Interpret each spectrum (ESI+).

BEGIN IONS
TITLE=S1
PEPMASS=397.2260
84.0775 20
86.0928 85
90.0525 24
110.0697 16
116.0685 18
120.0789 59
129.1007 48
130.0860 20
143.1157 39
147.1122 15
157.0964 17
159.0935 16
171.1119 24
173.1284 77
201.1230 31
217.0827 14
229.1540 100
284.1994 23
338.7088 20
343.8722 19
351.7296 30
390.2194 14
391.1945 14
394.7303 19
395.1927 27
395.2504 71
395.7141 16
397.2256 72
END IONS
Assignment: Small ions: 171.1119 C8H15N2O2+, 157.0964 C7H13N2O2+, 147.1122 C6H15N2O2+, 130.0860 C6H12NO2+. tR 3.0 min.

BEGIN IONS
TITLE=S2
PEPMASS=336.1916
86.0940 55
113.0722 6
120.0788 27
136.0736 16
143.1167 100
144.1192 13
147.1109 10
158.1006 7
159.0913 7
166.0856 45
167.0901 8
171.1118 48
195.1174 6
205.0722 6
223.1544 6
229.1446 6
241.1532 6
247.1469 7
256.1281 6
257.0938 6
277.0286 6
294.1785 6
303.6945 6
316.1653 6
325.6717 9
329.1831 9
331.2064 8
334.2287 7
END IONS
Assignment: Ion C17H26N3O4+, likely [M+H]+ of C17H25N3O4; structure open. This scan alone may not settle the call. tR 3.1 min.
Fragment ions: 294.1785 = C15H24N3O3+ (C2H2O lost); 256.1281 = C11H18N3O4+ (C6H8 lost); 241.1532 = C12H21N2O3+ (C5H5NO lost); 171.1118 = C8H15N2O2+ (C9H11NO2 lost); 166.0856 = C9H12NO2+ (C8H14N2O2 lost); 159.0913 = C10H11N2+ (C7H15NO4 lost); 147.1109 = C6H15N2O2+ (C11H11NO2 lost); 143.1167 = C7H15N2O+ (C10H11NO3 lost)
Chance of each structure for C17H25N3O4 [M+H]+: 0.18 Gly-Leu-Phe, CC(C)CC(NC(=O)CN)C(=O)NC(Cc1ccccc1)C(=O)O; 0.11 Leu-Gly-Phe, CC(C)CC(N)C(=O)NCC(=O)NC(Cc1ccccc1)C(=O)O; 0.03 Ile-Gly-Phe, CCC(C)C(N)C(=O)NCC(=O)NC(Cc1ccccc1)C(=O)O; 0.03 Gly-Ile-Phe, CCC(C)C(NC(=O)CN)C(=O)NC(Cc1ccccc1)C(=O)O; 0.65 not listed

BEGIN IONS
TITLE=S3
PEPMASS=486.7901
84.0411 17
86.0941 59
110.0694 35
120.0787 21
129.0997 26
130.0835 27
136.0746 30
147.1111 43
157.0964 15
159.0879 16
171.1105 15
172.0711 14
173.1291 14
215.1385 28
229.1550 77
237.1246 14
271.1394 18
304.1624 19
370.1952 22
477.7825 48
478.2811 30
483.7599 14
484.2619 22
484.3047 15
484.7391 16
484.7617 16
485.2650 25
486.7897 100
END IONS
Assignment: Small ions: 157.0964 C7H13N2O2+, 147.1111 C6H15N2O2+. tR 3.1 min.

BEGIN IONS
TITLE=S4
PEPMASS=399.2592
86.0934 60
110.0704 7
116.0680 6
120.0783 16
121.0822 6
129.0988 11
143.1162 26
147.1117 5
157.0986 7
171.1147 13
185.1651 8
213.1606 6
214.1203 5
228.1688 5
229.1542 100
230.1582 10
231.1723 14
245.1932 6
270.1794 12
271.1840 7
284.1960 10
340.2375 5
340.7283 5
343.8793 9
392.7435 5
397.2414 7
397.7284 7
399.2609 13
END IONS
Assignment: Ion C19H35N4O5+, likely [M+H]+ of C19H34N4O5; structure open. This scan alone may not settle the call. tR 3.1 min.
Fragment ions: 399.2609 = C19H35N4O5+ precursor; 284.1960 = C14H26N3O3+ (C5H9NO2 lost); 270.1794 = C13H24N3O3+ (C6H11NO2 lost); 231.1723 = C16H23O+ (C3H12N4O4 lost); 229.1542 = C11H21N2O3+ (C8H14N2O2 lost); 228.1688 = C11H22N3O2+ (C8H13NO3 lost); 147.1117 = C6H15N2O2+; 143.1162 = C7H15N2O+; 110.0704 = C5H8N3+
Chance of each structure for C19H34N4O5 [M+H]+: 0.11 CCC(C)C(NC(=O)C1CCCN1C(=O)C(NC(=O)C(C)N)C(C)C)C(=O)O; 0.89 not listed

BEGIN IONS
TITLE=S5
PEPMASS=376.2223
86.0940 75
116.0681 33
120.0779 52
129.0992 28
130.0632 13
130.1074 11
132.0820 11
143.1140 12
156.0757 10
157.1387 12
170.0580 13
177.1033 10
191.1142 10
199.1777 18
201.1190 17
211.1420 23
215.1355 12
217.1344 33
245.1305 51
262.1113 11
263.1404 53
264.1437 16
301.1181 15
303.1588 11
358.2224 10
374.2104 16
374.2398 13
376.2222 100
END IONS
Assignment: Tentative composition C20H30N3O4+. tR 3.0 min.

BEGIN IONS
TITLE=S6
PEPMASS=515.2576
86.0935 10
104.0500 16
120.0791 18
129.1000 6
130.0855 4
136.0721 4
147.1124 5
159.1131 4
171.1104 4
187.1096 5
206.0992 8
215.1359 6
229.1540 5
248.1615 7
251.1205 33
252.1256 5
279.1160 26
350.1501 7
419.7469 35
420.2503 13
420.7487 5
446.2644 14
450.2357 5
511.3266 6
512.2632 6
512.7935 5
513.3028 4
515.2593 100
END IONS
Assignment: Small ions: 130.0855 C6H12NO2+. tR 3.0 min.

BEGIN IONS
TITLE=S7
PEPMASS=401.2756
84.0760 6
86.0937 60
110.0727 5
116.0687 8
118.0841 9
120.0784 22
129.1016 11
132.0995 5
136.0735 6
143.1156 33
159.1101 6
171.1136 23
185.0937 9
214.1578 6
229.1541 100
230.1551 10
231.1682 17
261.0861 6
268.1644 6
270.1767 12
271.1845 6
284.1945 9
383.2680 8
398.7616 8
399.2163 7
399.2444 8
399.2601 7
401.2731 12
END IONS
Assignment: The ion is C19H37N4O5+. This scan alone may not settle the call. tR 3.1 min.

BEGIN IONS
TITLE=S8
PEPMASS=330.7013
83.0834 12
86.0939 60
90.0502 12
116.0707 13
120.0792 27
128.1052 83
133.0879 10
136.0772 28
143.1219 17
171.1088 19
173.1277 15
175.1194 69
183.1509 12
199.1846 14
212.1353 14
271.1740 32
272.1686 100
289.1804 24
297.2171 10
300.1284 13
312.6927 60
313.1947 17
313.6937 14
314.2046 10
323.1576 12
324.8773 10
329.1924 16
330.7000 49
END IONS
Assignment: Small ions: 120.0792 C8H10N+, 116.0707 C5H10NO2+. Commonly read as 120.0792 (phenylalanine immonium), though other structures fit. tR 3.1 min.

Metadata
Source: Mus musculus
Mass spectrometer: maXis
Preparation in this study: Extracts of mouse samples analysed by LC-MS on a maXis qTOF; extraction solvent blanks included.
Genotype: Iga knockout
Model: MUP-uPA
Data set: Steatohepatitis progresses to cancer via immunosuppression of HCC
Tags: HCC, NAFLD, NASH
